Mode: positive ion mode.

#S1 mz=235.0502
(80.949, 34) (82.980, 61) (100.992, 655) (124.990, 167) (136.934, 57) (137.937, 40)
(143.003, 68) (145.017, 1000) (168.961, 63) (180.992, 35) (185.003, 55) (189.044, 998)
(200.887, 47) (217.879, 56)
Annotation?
Reads as calcium adduct ion (CaC7H15O6+). Estimated probability 0.58. It comes off at 3.6 min.

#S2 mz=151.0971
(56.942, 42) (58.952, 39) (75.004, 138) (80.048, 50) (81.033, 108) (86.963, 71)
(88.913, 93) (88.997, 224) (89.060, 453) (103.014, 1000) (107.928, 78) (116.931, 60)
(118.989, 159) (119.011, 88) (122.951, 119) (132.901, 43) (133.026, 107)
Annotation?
C6H15O4+; most likely C6H14O4 as [M+H]+. No structure assigned. Some main peaks are unassigned, so the spectrum may be mixed. It comes off at 3.6 min.

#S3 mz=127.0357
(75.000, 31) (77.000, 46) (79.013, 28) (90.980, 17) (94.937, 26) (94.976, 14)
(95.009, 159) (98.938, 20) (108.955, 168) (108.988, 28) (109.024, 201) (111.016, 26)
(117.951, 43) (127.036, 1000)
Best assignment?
Reads as magnesium adduct ion (MgC3H7N2O2+). This scan alone may not settle the call. Estimated probability 0.69. It comes off at 3.5 min.

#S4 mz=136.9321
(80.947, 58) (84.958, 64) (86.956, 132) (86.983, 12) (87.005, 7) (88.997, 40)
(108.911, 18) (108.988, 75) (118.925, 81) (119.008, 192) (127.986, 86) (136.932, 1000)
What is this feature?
Reads as inorganic or metal-containing ion. Estimated probability 0.65. It comes off at 3.6 min.

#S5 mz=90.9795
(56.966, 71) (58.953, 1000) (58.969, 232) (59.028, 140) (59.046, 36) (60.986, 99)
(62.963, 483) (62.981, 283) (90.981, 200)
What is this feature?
Reads as inorganic or metal-containing ion. Estimated probability 0.80. It comes off at 3.6 min.

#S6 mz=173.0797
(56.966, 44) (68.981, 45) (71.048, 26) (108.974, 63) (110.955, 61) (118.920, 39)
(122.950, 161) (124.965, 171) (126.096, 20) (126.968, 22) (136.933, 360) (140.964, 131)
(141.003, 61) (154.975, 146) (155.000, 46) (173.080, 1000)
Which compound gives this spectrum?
Reads as inorganic or metal-containing ion. This scan alone may not settle the call. Estimated probability 0.77. It comes off at 3.6 min.

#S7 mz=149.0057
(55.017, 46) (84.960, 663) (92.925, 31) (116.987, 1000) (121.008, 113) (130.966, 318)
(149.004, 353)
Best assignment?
Reads as inorganic or metal-containing ion. Estimated probability 0.80. It comes off at 3.6 min.

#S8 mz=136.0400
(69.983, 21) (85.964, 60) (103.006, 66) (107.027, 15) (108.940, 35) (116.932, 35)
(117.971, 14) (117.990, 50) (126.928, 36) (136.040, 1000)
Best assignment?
C7H6NO2+; most likely C7H5NO2 as [M+H]+. No structure assigned. It comes off at 3.6 min.

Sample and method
Organism: Mus musculus
Acquired on: 6545 Q-TOF LC/MS
Material: bronchoalveolar lavage fluid
Latitude and longitude as deposited: 40.00 N, 83.02 W
Treatment: ARDS, sham treatment
Health: ARDS
Extract: chloroform-methanol-water (1:3:1)
Study: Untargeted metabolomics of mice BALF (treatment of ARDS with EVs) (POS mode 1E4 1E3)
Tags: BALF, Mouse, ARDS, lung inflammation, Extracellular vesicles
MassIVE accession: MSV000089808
